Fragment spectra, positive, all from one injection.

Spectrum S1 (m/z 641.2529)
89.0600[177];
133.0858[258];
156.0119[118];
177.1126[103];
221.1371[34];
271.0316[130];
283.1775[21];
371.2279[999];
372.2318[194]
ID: By mass alone: 133.0858 C6H13O3+, 89.0600 C4H9O2+. Often a marker: 133.0858 (polyethylene glycol unit), 89.0600 (polyethylene glycol unit); isomers are possible. Formula: undetermined. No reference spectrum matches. Eluted at 2.5 min.

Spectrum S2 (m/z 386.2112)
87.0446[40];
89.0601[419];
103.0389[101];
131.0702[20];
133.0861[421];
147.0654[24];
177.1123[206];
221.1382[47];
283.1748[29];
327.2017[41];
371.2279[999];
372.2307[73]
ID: Likely magnesium adduct ion: MgC13H34N2O9+. This scan alone may not settle the call. (p = 0.73). Eluted at 2.5 min.

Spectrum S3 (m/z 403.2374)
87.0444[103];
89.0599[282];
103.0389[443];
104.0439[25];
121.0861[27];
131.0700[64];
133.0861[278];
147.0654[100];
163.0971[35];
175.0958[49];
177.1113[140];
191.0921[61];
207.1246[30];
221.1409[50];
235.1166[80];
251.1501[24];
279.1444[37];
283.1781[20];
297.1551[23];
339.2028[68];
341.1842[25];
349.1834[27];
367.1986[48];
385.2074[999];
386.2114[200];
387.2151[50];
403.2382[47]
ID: Likely magnesium adduct ion: MgC14H36N4O6Na+. (p = 0.73). Eluted at 2.6 min.

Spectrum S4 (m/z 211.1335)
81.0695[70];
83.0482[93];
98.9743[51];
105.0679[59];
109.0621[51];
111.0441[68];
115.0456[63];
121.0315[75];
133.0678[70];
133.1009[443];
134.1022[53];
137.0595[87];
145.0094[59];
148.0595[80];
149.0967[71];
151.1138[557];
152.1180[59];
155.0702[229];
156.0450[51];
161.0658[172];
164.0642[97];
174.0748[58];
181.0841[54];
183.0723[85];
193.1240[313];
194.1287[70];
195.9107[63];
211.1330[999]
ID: The ion is C12H19O3+. Eluted at 2.6 min.

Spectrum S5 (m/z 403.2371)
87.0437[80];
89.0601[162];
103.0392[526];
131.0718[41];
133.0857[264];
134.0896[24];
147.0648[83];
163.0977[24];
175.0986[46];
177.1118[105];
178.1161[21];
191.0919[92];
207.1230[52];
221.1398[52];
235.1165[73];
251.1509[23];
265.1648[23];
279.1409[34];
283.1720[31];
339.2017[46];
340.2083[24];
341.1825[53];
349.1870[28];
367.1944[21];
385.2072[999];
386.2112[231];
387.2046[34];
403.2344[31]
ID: Likely magnesium adduct ion: MgC14H36N4O6Na+. (p = 0.73). Eluted at 2.6 min.

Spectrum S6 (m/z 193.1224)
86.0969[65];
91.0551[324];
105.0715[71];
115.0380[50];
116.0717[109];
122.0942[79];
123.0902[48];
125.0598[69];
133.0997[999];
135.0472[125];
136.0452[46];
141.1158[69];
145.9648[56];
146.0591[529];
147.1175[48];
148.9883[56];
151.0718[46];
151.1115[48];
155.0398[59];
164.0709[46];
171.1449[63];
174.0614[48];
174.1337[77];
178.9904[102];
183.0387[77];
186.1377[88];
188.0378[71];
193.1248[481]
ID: Likely formula C12H16O2 ([M+H]+, ion C12H17O2+). Eluted at 2.6 min.

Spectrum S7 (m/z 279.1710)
84.0798[67] = C5H10N+ (loss of C10H13NO3);
85.0292[47] = C4H5O2+ (loss of C11H18N2O);
86.0961[82] = C5H12N+ (loss of C10H11NO3);
116.0775[43];
120.0806[999] = C8H10N+ (loss of C7H13NO3);
121.0841[68];
129.1019[101] = C6H13N2O+ (loss of C9H10O2);
132.1045[132];
143.0500[45] = C10H7O+ (loss of C5H16N2O2);
172.1040[42];
173.0890[38];
173.9054[40];
178.0760[60];
193.0908[49];
200.1367[50];
216.1221[42];
217.1137[36];
221.1645[38];
229.1504[52];
230.1785[36];
233.0491[40];
233.1638[123];
234.0474[42];
239.1645[54] = C14H23O3+ (loss of CN2);
249.1546[36];
263.1600[42];
268.0890[43];
279.1693[188] = precursor
ID: Likely formula C15H22N2O3 ([M+H]+, ion C15H23N2O3+). (p = 0.85). Eluted at 2.6 min.

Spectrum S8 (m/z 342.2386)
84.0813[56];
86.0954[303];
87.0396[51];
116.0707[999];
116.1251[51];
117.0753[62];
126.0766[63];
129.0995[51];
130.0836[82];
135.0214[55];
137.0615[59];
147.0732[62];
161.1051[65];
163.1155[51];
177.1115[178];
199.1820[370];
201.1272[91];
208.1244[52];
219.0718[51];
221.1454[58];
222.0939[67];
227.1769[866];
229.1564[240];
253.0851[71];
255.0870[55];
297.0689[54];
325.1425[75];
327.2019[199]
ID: Likely formula C17H31N3O4 ([M+H]+, ion C17H32N3O4+). Eluted at 2.6 min.

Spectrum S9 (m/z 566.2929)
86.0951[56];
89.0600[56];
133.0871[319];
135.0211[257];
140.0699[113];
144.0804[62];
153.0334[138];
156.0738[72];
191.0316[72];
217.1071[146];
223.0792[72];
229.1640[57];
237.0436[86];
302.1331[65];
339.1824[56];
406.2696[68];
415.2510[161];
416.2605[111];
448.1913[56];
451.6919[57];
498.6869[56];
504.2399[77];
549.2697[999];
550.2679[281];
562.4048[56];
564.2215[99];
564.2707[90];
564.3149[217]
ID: By mass alone: 144.0804 C10H10N+, 89.0600 C4H9O2+. Formula: undetermined. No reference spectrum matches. Eluted at 2.6 min.

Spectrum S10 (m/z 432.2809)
89.0598[281] = C4H9O2+ from *CCOCCO;
133.0862[326] = C6H13O3+ from *CCOCCOCCO;
134.0905[23];
177.1118[159] = C8H17O4+ from *CCOCCOCCOCCO;
221.1385[58] = C10H21O5+ from *CCOCCOCCOCCOCCO;
265.1650[21];
327.2011[34];
371.2274[30];
415.2543[999] = C18H39O10+ (loss of NH3);
416.2577[191];
417.2595[34];
432.2812[347] = precursor
ID: [M+NH4]+ of C18H38O10, probably Nonaethylene glycol, OCCOCCOCCOCCOCCOCCOCCOCCOCCO. (p = 0.87). Eluted at 2.6 min.
Ranked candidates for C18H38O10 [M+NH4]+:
Nonaethylene glycol, OCCOCCOCCOCCOCCOCCOCCOCCOCCO: 87%
not listed: 13%

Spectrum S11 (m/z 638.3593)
89.0602[278] = C4H9O2+;
133.0857[303] = C6H13O3+;
134.0896[46];
173.0843[36];
177.1128[141] = C8H17O4+;
220.7759[42];
221.1433[45];
229.1155[48];
229.1618[37];
256.0872[53];
265.1570[45];
277.0948[62];
326.1826[45];
327.1989[38];
366.1206[37];
415.2516[99];
459.2803[999] = C20H43O11+ (loss of C6H13NO5);
460.2855[270];
481.2605[115];
525.2842[62];
555.3138[38];
619.2586[114];
620.2656[46];
630.2722[43];
635.2109[95];
636.2578[58];
636.2953[102];
638.3559[755] = precursor
ID: Likely formula C26H52O16 ([M+NH4]+, ion C26H56NO16+). This scan alone may not settle the call. (p = 0.83). Eluted at 2.6 min.
Ranked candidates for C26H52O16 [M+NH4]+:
OCCOCCOCCOCCOCCOCCOCCOCCOCCOCCOC1OC(CO)C(O)C(O)C1O (in silico): 15%
not listed: 85%

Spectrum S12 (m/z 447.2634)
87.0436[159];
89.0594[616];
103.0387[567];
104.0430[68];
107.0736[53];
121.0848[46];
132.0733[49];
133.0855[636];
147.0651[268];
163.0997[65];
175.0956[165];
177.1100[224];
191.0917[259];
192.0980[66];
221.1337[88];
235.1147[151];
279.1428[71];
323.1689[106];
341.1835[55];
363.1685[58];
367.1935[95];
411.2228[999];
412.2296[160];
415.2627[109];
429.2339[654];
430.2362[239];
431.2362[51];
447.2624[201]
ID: By mass alone: 147.0651 C6H11O4+, 103.0387 C4H7O3+, 89.0594 C4H9O2+, 87.0436 C4H7O2+. Often a marker: 89.0594 (polyethylene glycol unit); isomers are possible. Formula: undetermined. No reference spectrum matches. Eluted at 2.6 min.

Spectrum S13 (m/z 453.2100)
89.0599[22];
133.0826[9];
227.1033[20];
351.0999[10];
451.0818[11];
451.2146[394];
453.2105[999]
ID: The ion is C18H38KO10+. This ion alone may not settle the call. Eluted at 2.6 min.

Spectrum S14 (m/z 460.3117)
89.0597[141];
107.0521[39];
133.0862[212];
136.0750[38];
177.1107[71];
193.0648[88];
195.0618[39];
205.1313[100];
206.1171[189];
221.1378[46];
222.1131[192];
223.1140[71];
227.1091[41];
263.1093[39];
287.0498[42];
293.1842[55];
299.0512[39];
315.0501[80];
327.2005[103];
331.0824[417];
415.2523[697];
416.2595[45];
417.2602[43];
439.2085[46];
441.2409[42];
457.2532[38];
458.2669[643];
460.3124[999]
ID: By mass alone: 133.0862 C6H13O3+, 89.0597 C4H9O2+. Often a marker: 133.0862 (polyethylene glycol unit), 89.0597 (polyethylene glycol unit); isomers are possible. Formula: undetermined. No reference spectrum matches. Eluted at 2.6 min.

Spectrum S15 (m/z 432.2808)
89.0599[387] = C4H9O2+ from *CCOCCO;
133.0861[389] = C6H13O3+ from *CCOCCOCCO;
134.0894[26];
177.1123[200] = C8H17O4+ from *CCOCCOCCOCCO;
221.1382[63] = C10H21O5+ from *CCOCCOCCOCCOCCO;
227.1047[53];
265.1654[32];
309.1912[22];
327.2018[31];
371.2266[38];
415.2542[999] = C18H39O10+ (loss of NH3);
416.2574[192];
417.2599[30];
432.2806[364] = precursor
ID: [M+NH4]+ of C18H38O10, probably Nonaethylene glycol, OCCOCCOCCOCCOCCOCCOCCOCCOCCO. (p = 0.87). Eluted at 2.6 min.
Ranked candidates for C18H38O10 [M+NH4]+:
Nonaethylene glycol, OCCOCCOCCOCCOCCOCCOCCOCCOCCO: 87%
not listed: 13%

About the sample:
Species: Homo sapiens
MS platform: maXis impact HD
Study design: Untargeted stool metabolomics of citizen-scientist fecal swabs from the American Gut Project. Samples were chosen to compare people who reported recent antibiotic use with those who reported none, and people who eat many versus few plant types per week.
Material: stool (fecal swab)
Extract: 90% ethanol-water
Method: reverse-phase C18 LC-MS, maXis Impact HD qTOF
Dataset: American Gut Phase 1 - Metabolomics
